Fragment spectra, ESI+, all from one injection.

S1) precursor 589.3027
299.1409   20 (C17H19N2O3+) | 346.1928   10 (C22H24N3O+) | 348.2089   22 (C22H26N3O+) | 349.2116   7 | 392.1982   11 (C23H26N3O3+)
405.2064   8 | 406.2140   14 (C24H28N3O3+) | 421.2375   20 | 422.2396   7 | 464.2188   100 (C26H30N3O5+)
465.2250   84 | 466.2327   87 (C26H32N3O5+) | 467.2357   23 | 589.3029   31 (C33H41N4O6+ (precursor))
-> Likely formula C33H40N4O6 ([M+H]+, ion C33H41N4O6+). Class: Tetrapyrroles and derivatives. Observed at 291 s.
Structure candidates for C33H40N4O6 [M+H]+, most likely first: 0.13 CC=C1C(=CC2=NC(=Cc3[nH]c(CC4NC(=O)C(CC)=C4C)c(C)c3CCC(=O)O)C(CCC(=O)O)=C2C)NC(=O)C1C (in silico) | 0.87 none of these

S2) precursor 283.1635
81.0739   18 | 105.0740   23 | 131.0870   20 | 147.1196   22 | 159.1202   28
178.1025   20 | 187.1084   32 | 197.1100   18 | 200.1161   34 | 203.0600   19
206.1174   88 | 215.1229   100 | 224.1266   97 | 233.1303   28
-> No formula scored well. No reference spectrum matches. Observed at 302 s.

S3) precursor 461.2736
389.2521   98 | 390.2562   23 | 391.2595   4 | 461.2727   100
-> Likely formula C21H42O9 ([M+Na]+, ion C21H42NaO9+). Observed at 288 s.
Structure candidates for C21H42O9 [M+Na]+, most likely first: 0.24 CC(O)COC(C)COC(C)COC(C)COC(C)COC(C)COCCC(=O)O | 0.11 CC(O)COC(C)COC(C)COC(C)COC(C)COC(C)COC(C)C(=O)O (in silico) | 0.65 none of these

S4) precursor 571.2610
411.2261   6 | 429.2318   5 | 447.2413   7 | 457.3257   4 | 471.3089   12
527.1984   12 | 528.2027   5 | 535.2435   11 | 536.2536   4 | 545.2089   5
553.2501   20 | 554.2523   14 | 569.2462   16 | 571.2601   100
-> Mass differences fit H2O to 553.2501, 2 H2O to 535.2435. No formula scored well. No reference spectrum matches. Observed at 298 s.

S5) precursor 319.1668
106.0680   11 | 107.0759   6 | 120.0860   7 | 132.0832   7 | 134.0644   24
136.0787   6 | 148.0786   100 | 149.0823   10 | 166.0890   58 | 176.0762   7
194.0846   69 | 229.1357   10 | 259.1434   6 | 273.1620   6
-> Tentative composition C17H23N2O4+. A better scan would help confirm this. Much of the strong signal is not assigned to this ion. Observed at 249 s.

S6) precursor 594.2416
126.0257   25 | 208.0679   26 | 227.1437   26 (C16H19O+) | 317.2299   18 | 335.2385   88 (C24H31O+)
336.2450   20 | 353.2548   16 | 460.2548   74 | 461.2587   25 | 478.2625   100
479.2684   42 | 572.2531   33 | 591.2588   31 | 592.2584   17
-> Likely formula C26H43NO10S2 ([M+H]+, ion C26H44NO10S2+). Class: Steroids and steroid derivatives. Observed at 251 s.
Structure candidates for C26H43NO10S2 [M+H]+, most likely first: 0.04 CC(CCC(=O)NCCS(=O)(=O)O)C1CCC2C3C(=O)CC4CC(OS(=O)(=O)O)CCC4(C)C3CC(O)C12C (in silico) | 0.03 CC(CCC(=O)NCCS(=O)(=O)O)C1CCC2C3C(OS(=O)(=O)O)CC4CC(=O)CCC4(C)C3CC(O)C12C (in silico) | 0.03 CC(CCC(=O)NCCS(=O)(=O)O)C1CCC2C3C(O)CC4CC(=O)CCC4(C)C3CC(OS(=O)(=O)O)C12C (in silico) | 0.90 none of these

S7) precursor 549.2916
86.1020   6 | 100.0803   17 | 116.0755   25 | 120.0841   15 | 146.0849   100
147.0883   7 | 213.1636   8 (C16H21+) | 239.1775   19 (C13H23N2O2+) | 259.1672   72 (C12H23N2O4+) | 260.1671   9 (C16H22NO2+)
263.1415   46 (C14H19N2O3+) | 264.1422   10 | 287.1637   38 | 288.1649   8
-> Tentative composition C27H41N4O8+. Observed at 226 s.

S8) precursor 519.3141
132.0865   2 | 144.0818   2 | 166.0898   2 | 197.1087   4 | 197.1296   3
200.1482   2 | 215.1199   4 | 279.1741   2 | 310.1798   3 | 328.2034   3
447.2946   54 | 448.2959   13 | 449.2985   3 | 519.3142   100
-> Tentative composition C24H48NaO10+. Another ion of the same compound would help confirm this. Observed at 308 s.

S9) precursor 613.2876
148.0067   31 (C4H6NO3S+) | 337.2550   33 | 343.1666   28 | 365.1462   47 | 366.1510   18
462.2682   100 | 463.2715   39 | 480.2775   28 | 484.2492   34 | 502.2595   27
520.2679   40 | 536.2361   50 (C24H42NO8S2+ (loss of C2H7NO2)) | 537.2393   19 | 591.3219   15
-> Likely formula C26H45NO10S2 ([M+NH4]+, ion C26H49N2O10S2+). Another ion of the same compound would help confirm this. Observed at 264 s.

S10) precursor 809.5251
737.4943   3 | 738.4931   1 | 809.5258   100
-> Tentative composition C39H78NaO15+. Another ion of the same compound would help confirm this. Observed at 398 s.

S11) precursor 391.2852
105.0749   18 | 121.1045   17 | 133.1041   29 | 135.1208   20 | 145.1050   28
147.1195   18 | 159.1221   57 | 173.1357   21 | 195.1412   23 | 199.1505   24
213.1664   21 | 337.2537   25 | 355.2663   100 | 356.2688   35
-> Ion formula C24H39O4+; adduct and structure open. A better scan would help confirm this. Much of the strong signal is not assigned to this ion. Observed at 310 s.

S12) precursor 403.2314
331.2103   100 (C15H32NaO6+ (loss of C3H4O2)) | 332.2124   16 | 333.2162   2 | 403.2317   68 (C18H36NaO8+ (precursor))
-> Likely formula C18H36O8 ([M+Na]+, ion C18H36NaO8+). Observed at 270 s.
Structure candidates for C18H36O8 [M+Na]+, most likely first: 0.30 CC(O)COC(C)COC(C)COC(C)COC(C)COCCC(=O)O | 0.12 CCC(C)COCCOCCOCCOCCOCCOCCC(=O)O | 0.03 CC(O)COC(C)COC(C)COC(C)COC(C)COC(C)C(=O)O (in silico) | 0.55 none of these

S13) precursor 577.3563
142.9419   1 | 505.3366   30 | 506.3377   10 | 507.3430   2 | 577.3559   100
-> Likely formula C27H54O11 ([M+Na]+, ion C27H54NaO11+). Class: Organooxygen compounds. Another ion of the same compound would help confirm this. Observed at 329 s.

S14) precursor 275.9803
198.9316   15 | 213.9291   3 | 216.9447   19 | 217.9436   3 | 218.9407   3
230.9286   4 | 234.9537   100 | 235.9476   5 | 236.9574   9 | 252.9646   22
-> Likely inorganic or metal-containing ion. Observed at 229 s.

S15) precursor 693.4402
371.2487   1 | 621.4186   10 (C30H62NaO11+ (loss of C3H4O2)) | 622.4205   4 | 623.4226   1 | 693.4395   100 (C33H66NaO13+ (precursor))
-> Likely formula C33H66O13 ([M+Na]+, ion C33H66NaO13+). Another ion of the same compound would help confirm this. Observed at 365 s.

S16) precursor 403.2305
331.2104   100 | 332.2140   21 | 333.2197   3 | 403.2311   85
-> Likely formula C18H36O8 ([M+Na]+, ion C18H36NaO8+). Observed at 267 s.
Structure candidates for C18H36O8 [M+Na]+, most likely first: 0.30 CC(O)COC(C)COC(C)COC(C)COC(C)COCCC(=O)O | 0.12 CCC(C)COCCOCCOCCOCCOCCOCCC(=O)O | 0.03 CC(O)COC(C)COC(C)COC(C)COC(C)COC(C)C(=O)O (in silico) | 0.55 none of these

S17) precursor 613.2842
148.0085   25 (C4H6NO3S+) | 337.2541   40 | 338.2565   11 | 343.1696   14 (C16H27N2O4S+) | 365.1459   21
395.2561   17 | 462.2680   100 | 463.2709   27 | 480.2801   18 | 484.2523   26
502.2575   28 | 520.2687   38 | 536.2405   40 (C24H42NO8S2+ (loss of C2H7NO2)) | 537.2422   9
-> Tentative composition C26H49N2O10S2+. Another ion of the same compound would help confirm this. Observed at 265 s.

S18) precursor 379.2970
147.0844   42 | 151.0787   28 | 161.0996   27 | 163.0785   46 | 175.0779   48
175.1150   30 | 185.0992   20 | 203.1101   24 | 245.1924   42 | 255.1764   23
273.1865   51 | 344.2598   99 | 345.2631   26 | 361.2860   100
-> Tentative composition C22H39N2O3+. Much of the strong signal is not assigned to this ion. Observed at 303 s.

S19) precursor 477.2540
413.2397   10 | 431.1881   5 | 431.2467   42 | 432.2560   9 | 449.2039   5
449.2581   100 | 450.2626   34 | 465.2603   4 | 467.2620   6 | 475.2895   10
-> Mass differences fit CO to 449.2581, CH2O2 to 431.2467. No formula scored well. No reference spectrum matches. Observed at 336 s.

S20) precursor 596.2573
126.0255   21 | 208.0662   17 (C7H14NO4S+) | 209.1345   8 (C16H17+) | 213.1661   8 (C16H21+) | 227.1452   18 (C16H19O+)
319.2433   17 (C24H31+) | 335.2385   13 (C24H31O+) | 337.2542   53 (C24H33O+) | 338.2588   13 | 460.2522   10
462.2681   100 | 463.2729   28 | 478.2592   12 | 480.2753   9
-> [M+H]+ of C26H45NO10S2; a weak lead is 3-Sulfocholyltaurine, CC(CCC(=O)NCCS(=O)(=O)O)C1CCC2C3C(O)CC4CC(OS(=O)(=O)O)CCC4(C)C3CC(O)C12C or something close to it. Class: Steroids and steroid derivatives. Observed at 255 s.
Structure candidates for C26H45NO10S2 [M+H]+, most likely first: 0.40 3-Sulfocholyltaurine, CC(CCC(=O)NCCS(=O)(=O)O)C1CCC2C3C(O)CC4CC(OS(=O)(=O)O)CCC4(C)C3CC(O)C12C | 0.13 CC(CCC(=O)NCCS(=O)(=O)O)C1CCC2C3C(OS(=O)(=O)O)CC4CC(O)CCC4(C)C3CC(O)C12C | 0.06 CC(CCC(=O)NCCS(=O)(=O)O)C1CCC2C3C(OS(=O)(=O)O)C(O)C4CC(O)CCC4(C)C3CCC12C | 0.41 none of these

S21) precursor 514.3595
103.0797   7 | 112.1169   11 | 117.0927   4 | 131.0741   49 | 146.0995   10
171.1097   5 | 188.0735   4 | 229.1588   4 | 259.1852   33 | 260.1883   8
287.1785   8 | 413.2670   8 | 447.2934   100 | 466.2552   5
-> Tentative composition C24H52NO10+. A better scan would help confirm this. Observed at 311 s.

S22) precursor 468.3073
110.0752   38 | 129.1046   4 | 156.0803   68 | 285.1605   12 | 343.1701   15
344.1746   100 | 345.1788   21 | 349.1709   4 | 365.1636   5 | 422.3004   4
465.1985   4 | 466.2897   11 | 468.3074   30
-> Tentative composition C24H42N3O6+. A better scan would help confirm this. Much of the strong signal is not assigned to this ion. Observed at 248 s.

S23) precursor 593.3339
337.2540   3 | 343.1669   100 (C19H23N2O4+) | 344.1736   85 | 345.1774   17 | 462.2679   6 (C29H36NO4+)
466.2349   6 (C26H32N3O5+) | 467.2418   5 (C28H35O6+) | 468.2501   17 (C26H34N3O5+) | 469.2568   14 | 470.2601   4
591.3181   13 | 593.3339   28 (C33H45N4O6+ (precursor))
-> Likely formula C33H44N4O6 ([M+H]+, ion C33H45N4O6+). Class: Tetrapyrroles and derivatives. Observed at 262 s.
Structure candidates for C33H44N4O6 [M+H]+, most likely first: 0.12 CCC1=C(C)C(=O)NC1CC1=NC(=Cc2[nH]c(CC3NC(=O)C(CC)C3C)c(C)c2CCC(=O)O)C(CCC(=O)O)=C1C (in silico) | 0.04 CCC=C(C)C(Cc1[nH]c(C=C2N=C(CC3NC(=O)C(C)=C3CC)C(C)=C2CCC(=O)O)c(CCC(=O)O)c1C)NC=O | 0.84 none of these

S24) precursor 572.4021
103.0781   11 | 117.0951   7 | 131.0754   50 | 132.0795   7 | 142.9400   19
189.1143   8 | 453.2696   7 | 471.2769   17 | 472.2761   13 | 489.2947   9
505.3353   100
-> Ion formula C27H58NO11+; adduct and structure open. A better scan would help confirm this. Observed at 331 s.

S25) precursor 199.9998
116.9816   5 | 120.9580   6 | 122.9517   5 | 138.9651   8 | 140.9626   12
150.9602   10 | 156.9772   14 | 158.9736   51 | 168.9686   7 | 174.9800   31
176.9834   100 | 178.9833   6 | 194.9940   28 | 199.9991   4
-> Likely inorganic or metal-containing ion. Observed at 231 s.

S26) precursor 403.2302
246.9855   8 | 273.1726   4 | 331.2101   100 (C15H32NaO6+ (loss of C3H4O2)) | 332.2157   17 | 346.0850   3
403.2320   88 (C18H36NaO8+ (precursor))
-> Likely formula C18H36O8 ([M+Na]+, ion C18H36NaO8+). Observed at 265 s.
Structure candidates for C18H36O8 [M+Na]+, most likely first: 0.30 CC(O)COC(C)COC(C)COC(C)COC(C)COCCC(=O)O | 0.12 CCC(C)COCCOCCOCCOCCOCCOCCC(=O)O | 0.03 CC(O)COC(C)COC(C)COC(C)COC(C)COC(C)C(=O)O (in silico) | 0.55 none of these

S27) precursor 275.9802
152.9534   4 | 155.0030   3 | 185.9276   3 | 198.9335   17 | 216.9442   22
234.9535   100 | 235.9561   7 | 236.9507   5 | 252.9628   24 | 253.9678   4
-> Likely inorganic or metal-containing ion. Observed at 228 s.

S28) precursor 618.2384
148.0074   61 (C4H6NO3S+) | 395.2581   47 | 396.2592   13 | 462.2726   12 | 484.2505   76
485.2541   26 | 502.2604   82 | 503.2640   34 | 520.2711   100 (C26H43NNaO6S+ (loss of H2O4S)) | 521.2751   34
522.2494   24 | 536.2440   14 | 536.2644   16 | 538.2780   26
-> [M+Na]+ of C26H45NO10S2; a weak lead is 3-Sulfocholyltaurine, CC(CCC(=O)NCCS(=O)(=O)O)C1CCC2C3C(O)CC4CC(OS(=O)(=O)O)CCC4(C)C3CC(O)C12C or something close to it. Class: Steroids and steroid derivatives. Observed at 258 s.
Structure candidates for C26H45NO10S2 [M+Na]+, most likely first: 0.13 3-Sulfocholyltaurine, CC(CCC(=O)NCCS(=O)(=O)O)C1CCC2C3C(O)CC4CC(OS(=O)(=O)O)CCC4(C)C3CC(O)C12C | 0.09 CC(CCC(=O)NCCS(=O)(=O)O)C1CCC2C3C(OS(=O)(=O)O)CC4CC(O)CCC4(C)C3CC(O)C12C | 0.07 CC(CCC(=O)NCCS(=O)(=O)O)C1CCC2C3C(OS(=O)(=O)O)C(O)C4CC(O)CCC4(C)C3CCC12C | 0.71 none of these

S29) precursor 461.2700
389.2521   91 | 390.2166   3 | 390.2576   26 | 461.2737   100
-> Likely formula C21H42O9 ([M+Na]+, ion C21H42NaO9+). Observed at 287 s.
Structure candidates for C21H42O9 [M+Na]+, most likely first: 0.24 CC(O)COC(C)COC(C)COC(C)COC(C)COC(C)COCCC(=O)O | 0.11 CC(O)COC(C)COC(C)COC(C)COC(C)COC(C)COC(C)C(=O)O (in silico) | 0.65 none of these

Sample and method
Sample origin: Mus musculus
Instrument: impact
Extract: 50% methanol
Material: feces
Method: LC-MS C18 positive ESI, maXis Impact
Treatment: Trypanosoma cruzi infection (CL+Luc)
Infection phase: post
Health: Chagas disease (infected)
Latitude and longitude as deposited: 32.84 N, 117.26 W
Time: day 14 post-infection
Keywords: Chagas, fecal, Trypanosoma cruzi
